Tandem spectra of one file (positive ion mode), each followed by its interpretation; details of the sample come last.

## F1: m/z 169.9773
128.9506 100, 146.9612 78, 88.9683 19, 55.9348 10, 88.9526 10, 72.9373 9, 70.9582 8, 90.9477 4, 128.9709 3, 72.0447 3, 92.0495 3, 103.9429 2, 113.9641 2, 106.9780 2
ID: Reads as inorganic or metal-containing ion. It comes off at 3.5 min.

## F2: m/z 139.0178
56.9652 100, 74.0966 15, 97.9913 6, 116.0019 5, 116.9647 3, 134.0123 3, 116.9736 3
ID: Reads as inorganic or metal-containing ion. It comes off at 3.5 min.

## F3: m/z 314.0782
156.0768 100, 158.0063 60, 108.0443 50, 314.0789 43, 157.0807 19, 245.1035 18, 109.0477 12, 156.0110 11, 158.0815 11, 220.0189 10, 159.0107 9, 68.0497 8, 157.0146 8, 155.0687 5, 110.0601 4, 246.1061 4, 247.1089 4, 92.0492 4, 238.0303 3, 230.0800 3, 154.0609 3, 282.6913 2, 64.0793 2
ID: No formula scored well. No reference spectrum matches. It comes off at 3.7 min.

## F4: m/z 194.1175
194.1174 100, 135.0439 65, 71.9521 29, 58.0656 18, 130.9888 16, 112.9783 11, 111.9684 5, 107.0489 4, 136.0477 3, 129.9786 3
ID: C11H16NO2+; most likely C11H16NO2 as [M]+. No structure assigned. It comes off at 3.6 min.
Assigned peaks: 58.0656: C3H8N+; 107.0489: C7H7O+ loss of C4H9NO; 135.0439: C8H7O2+ loss of C3H9N; 194.1174: C11H16NO2+ (precursor)
Candidates for C11H16NO2 [M]+, with the chance of each: 48% (4-carboxyphenyl)methyl-trimethylazanium, C[N+](C)(C)Cc1ccc(C(=O)O)cc1; 3% (3-carboxyphenyl)methyl-trimethylazanium, C[N+](C)(C)Cc1cccc(C(=O)O)c1; 49% other

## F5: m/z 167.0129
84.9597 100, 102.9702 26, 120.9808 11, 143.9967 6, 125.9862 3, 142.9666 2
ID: Reads as inorganic or metal-containing ion. It comes off at 3.6 min.

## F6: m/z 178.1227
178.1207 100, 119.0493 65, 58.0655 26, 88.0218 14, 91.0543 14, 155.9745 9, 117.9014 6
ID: Losses from the precursor: C3H9N to 119.0493. Ranked ion formulas (unconfirmed): C11H16NO+ 0.64. Top candidate: [M+H]+ of C11H15NO. Assuming C11H16NO+: fragments: 119.0493 C8H7O+, 91.0543 C7H7+, 58.0655 C3H8N+. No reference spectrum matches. It comes off at 3.7 min.

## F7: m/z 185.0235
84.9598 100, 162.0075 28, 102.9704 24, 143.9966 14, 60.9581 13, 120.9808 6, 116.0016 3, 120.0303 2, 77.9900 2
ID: Reads as calcium adduct ion (CaC5H9N2O3+). It comes off at 4.0 min.

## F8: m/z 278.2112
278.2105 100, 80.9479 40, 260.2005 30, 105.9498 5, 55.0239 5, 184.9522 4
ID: Best ion formula, uncertain: C17H28NO2+. It comes off at 3.8 min.

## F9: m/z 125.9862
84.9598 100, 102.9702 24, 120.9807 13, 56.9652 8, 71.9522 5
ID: Reads as calcium adduct ion (CaC3H4NO2+). It comes off at 3.4 min.

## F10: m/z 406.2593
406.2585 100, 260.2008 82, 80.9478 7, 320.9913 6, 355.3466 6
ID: Best ion formula, uncertain: C23H36NO5+. A better scan would help confirm this. It comes off at 3.9 min.
Assigned peaks: 260.2008: C17H26NO+; 406.2585: C23H36NO5+ (precursor)

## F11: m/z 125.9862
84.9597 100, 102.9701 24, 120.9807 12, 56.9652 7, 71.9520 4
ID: Reads as calcium adduct ion (CaC3H4NO2+). It comes off at 3.9 min.

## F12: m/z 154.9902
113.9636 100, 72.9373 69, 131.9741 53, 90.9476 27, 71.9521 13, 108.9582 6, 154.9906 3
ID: Reads as inorganic or metal-containing ion. It comes off at 3.9 min.

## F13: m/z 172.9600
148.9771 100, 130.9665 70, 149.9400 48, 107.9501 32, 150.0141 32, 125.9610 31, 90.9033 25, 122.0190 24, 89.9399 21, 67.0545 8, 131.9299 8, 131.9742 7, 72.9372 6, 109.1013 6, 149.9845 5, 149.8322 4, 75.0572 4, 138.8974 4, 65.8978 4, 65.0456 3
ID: Reads as inorganic or metal-containing ion. It comes off at 3.8 min.

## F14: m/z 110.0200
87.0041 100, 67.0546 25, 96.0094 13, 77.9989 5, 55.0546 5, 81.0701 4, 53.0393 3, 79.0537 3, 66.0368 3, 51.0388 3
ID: Reads as magnesium adduct ion (MgC2H4N3O+). A better scan would help confirm this. It comes off at 3.7 min.

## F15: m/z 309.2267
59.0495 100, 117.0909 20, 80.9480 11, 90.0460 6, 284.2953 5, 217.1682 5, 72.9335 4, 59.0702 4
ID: [M+H]+ of C15H32O6; best candidate, uncertain: PPG (5), CC(O)COC(C)COC(C)COC(C)COC(C)CO. Class: Organooxygen compounds. It comes off at 3.4 min.
Assigned peaks: 59.0495: C3H7O+; 117.0909: C6H13O2+
Candidates for C15H32O6 [M+H]+, with the chance of each: 64% PPG (5), CC(O)COC(C)COC(C)COC(C)COC(C)CO; 5% CC(O)COCC(C)OC(C)COCC(C)OC(C)CO; 31% other

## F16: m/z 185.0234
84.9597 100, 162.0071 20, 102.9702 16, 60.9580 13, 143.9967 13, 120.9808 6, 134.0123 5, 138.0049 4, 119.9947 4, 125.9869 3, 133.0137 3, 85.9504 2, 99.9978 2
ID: Reads as calcium adduct ion (CaC5H9N2O3+). It comes off at 3.5 min.

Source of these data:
Mass spectrometer: Q Exactive
Sample: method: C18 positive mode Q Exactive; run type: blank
Data set: ONR Primary - Human-Plasma
Repository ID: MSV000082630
